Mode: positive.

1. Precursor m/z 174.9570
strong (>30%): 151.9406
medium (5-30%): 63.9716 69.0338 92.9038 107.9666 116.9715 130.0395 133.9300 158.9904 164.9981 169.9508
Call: Reads as inorganic or metal-containing ion. (p = 0.80). Eluted at 8.2 min.

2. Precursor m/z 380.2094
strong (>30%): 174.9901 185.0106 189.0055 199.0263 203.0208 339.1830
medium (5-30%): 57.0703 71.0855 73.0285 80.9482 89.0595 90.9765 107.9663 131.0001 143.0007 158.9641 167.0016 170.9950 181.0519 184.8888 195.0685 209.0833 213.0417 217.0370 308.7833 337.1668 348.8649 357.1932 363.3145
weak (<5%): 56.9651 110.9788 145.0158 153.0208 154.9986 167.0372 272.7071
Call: Reads as metal adduct ion. (p = 0.57). Eluted at 8.2 min.

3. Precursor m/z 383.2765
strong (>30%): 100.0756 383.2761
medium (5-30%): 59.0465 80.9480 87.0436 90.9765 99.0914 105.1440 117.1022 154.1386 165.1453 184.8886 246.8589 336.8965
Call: The ion is C20H40NaO5+. This ion alone may not settle the call. Eluted at 8.1 min.

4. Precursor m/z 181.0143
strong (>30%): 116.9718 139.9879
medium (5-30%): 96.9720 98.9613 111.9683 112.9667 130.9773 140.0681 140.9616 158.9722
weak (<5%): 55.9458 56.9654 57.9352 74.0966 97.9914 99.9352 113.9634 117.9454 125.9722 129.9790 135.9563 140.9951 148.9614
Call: Reads as inorganic or metal-containing ion. (p = 0.80). Eluted at 8.1 min.

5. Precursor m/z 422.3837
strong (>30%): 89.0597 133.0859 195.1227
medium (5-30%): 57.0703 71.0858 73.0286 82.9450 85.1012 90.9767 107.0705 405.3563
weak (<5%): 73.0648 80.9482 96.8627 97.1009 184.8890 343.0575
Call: Likely 2-[2-[2-(2-pentadecoxyethoxy)ethoxy]ethoxy]ethanol, CCCCCCCCCCCCCCCOCCOCCOCCOCCO or a close isomer (C23H48O5, [M+NH4]+). Likely class: Organooxygen compounds. (p = 0.70). Eluted at 8.2 min.
Fragment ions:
- 405.3563 C23H49O5+ (loss of NH3)
- 195.1227 C8H19O5+
- 107.0705 C4H11O3+
- 85.1012 C6H13+
- 73.0286 C3H5O2+
- 71.0858 C5H11+
- 57.0703 C4H9+
Structure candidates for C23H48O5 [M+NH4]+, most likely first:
- 2-[2-[2-(2-pentadecoxyethoxy)ethoxy]ethoxy]ethanol, CCCCCCCCCCCCCCCOCCOCCOCCOCCO 70%
- none of these 30%

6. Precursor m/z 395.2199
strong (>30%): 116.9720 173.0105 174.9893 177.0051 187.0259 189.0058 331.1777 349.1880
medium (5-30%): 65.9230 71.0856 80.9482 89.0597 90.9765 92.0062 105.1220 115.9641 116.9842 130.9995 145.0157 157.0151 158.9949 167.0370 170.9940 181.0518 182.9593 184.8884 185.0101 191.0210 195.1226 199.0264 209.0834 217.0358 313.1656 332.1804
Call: By mass alone: 89.0597 C4H9O2+, 71.0856 C5H11+. No confident formula. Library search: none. Eluted at 8.1 min.

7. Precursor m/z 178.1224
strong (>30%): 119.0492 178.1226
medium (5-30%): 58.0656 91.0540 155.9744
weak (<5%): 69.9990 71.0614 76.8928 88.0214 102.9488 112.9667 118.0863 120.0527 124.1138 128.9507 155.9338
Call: The ion is C11H16NO+. A better scan would help confirm this. (p = 0.98). Eluted at 8.1 min.
Fragment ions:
- 178.1226 C11H16NO+ (precursor)
- 119.0492 C8H7O+ (loss of C3H9N)
- 91.0540 C7H7+ (loss of C4H9NO)
- 58.0656 C3H8N+
Structure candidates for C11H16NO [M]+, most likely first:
- trimethyl(phenacyl)azanium, C[N+](C)(C)CC(=O)c1ccccc1 20%
- (3-formylphenyl)methyl-trimethylazanium, C[N+](C)(C)Cc1cccc(C=O)c1 16%
- (2-formylphenyl)methyl-trimethylazanium, C[N+](C)(C)Cc1ccccc1C=O 15%
- (4-formylphenyl)methyl-trimethylazanium, C[N+](C)(C)Cc1ccc(C=O)cc1 3%
- none of these 46%

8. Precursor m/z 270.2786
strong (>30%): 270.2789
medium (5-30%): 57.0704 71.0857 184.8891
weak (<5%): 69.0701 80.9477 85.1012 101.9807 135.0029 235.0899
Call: Tentative composition C17H36NO+. (p = 0.88). Eluted at 8.2 min.
Fragment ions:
- 270.2789 C17H36NO+ (precursor)
- 85.1012 C6H13+
- 71.0857 C5H11+
- 69.0701 C5H9+
- 57.0704 C4H9+

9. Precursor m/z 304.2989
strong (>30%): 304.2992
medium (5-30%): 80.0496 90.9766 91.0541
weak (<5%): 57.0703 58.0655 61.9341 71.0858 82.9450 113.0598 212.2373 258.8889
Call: [M]+ of C21H38N; a weak lead is Benzododecinium, CCCCCCCCCCCC[N+](C)(C)Cc1ccccc1 or something close to it. (p = 0.52). Eluted at 8.2 min.
Fragment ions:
- 304.2992 C21H38N+ (precursor)
- 212.2373 C14H30N+ (loss of C7H8)
- 91.0541 C7H7+
- 80.0496 C5H6N+
- 71.0858 C5H11+
- 58.0655 C3H8N+
- 57.0703 C4H9+
Structure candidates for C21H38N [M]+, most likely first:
- Benzododecinium, CCCCCCCCCCCC[N+](C)(C)Cc1ccccc1 52%
- Cetylpyridinium, CCCCCCCCCCCCCCCC[n+]1ccccc1 10%
- none of these 38%

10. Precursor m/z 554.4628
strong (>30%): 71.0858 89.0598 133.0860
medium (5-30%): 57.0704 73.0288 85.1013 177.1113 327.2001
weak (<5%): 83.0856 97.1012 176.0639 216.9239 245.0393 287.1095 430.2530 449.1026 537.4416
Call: [M+NH4]+ of C29H60O8; a weak lead is CCCCCCCCCCCCCCCOCCOCCOCCOCCOCCOCCOCCO or something close to it. Likely class: Organooxygen compounds. (p = 0.63). Eluted at 8.1 min.
Fragment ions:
- 97.1012 C7H13+
- 85.1013 C6H13+
- 83.0856 C6H11+
- 73.0288 C3H5O2+
- 71.0858 C5H11+
- 57.0704 C4H9+
Structure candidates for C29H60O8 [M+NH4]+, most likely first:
- CCCCCCCCCCCCCCCOCCOCCOCCOCCOCCOCCOCCO 63%
- none of these 37%

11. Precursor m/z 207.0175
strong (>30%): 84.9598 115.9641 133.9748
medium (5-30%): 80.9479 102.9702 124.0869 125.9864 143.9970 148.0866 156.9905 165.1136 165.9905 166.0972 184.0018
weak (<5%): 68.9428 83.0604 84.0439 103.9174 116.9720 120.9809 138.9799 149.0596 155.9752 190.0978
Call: Reads as inorganic or metal-containing ion. A better scan would help confirm this. (p = 0.78). Eluted at 8.2 min.

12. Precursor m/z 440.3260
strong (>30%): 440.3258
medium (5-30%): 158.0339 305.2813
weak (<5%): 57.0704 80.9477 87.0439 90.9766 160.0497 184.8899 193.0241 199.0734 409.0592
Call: By mass alone: 87.0439 C4H7O2+, 57.0704 C4H9+. No confident formula. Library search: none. Eluted at 8.1 min.

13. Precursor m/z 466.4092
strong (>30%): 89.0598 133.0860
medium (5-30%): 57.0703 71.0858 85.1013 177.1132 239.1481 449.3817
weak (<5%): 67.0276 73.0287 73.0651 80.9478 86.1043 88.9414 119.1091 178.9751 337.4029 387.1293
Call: [M+NH4]+ of C25H52O6; a weak lead is CCCCCCCCCCCCCCCOCCOCCOCCOCCOCCO or something close to it. Likely class: Organooxygen compounds. (p = 0.58). Eluted at 8.2 min.
Fragment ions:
- 239.1481 C10H23O6+
- 85.1013 C6H13+
- 73.0287 C3H5O2+
- 71.0858 C5H11+
- 57.0703 C4H9+
Structure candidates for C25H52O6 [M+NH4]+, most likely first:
- CCCCCCCCCCCCCCCOCCOCCOCCOCCOCCO 58%
- none of these 42%

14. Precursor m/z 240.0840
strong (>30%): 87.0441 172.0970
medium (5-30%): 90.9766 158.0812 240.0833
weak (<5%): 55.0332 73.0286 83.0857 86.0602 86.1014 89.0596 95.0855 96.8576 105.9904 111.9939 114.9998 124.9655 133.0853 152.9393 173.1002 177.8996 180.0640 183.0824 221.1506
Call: C9H15NNaO5+; most likely C9H15NO5 as [M+Na]+. No structure assigned. This ion alone may not settle the call. (p = 0.75). Eluted at 8.2 min.
Fragment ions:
- 240.0833 C9H15NNaO5+ (precursor)
- 172.0970 C8H14NO3+ (loss of CHNaO2)
- 158.0812 C7H12NO3+ (loss of C2H3NaO2)
- 87.0441 C4H7O2+
- 73.0286 C3H5O2+

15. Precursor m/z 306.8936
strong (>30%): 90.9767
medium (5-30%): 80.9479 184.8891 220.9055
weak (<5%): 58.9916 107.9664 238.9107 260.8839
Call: Reads as inorganic or metal-containing ion. (p = 0.80). Eluted at 8.1 min.

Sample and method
Source: Mus musculus
Acquired on: Q Exactive
Preparation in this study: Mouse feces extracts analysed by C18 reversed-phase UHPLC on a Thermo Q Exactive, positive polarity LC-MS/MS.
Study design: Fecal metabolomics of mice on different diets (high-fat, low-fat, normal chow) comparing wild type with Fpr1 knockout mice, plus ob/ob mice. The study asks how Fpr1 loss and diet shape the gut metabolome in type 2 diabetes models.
Genotype: Fpr1 knockout
Medium: high-fat diet
Material: feces
Data set: SEED - Fpr1
Keywords: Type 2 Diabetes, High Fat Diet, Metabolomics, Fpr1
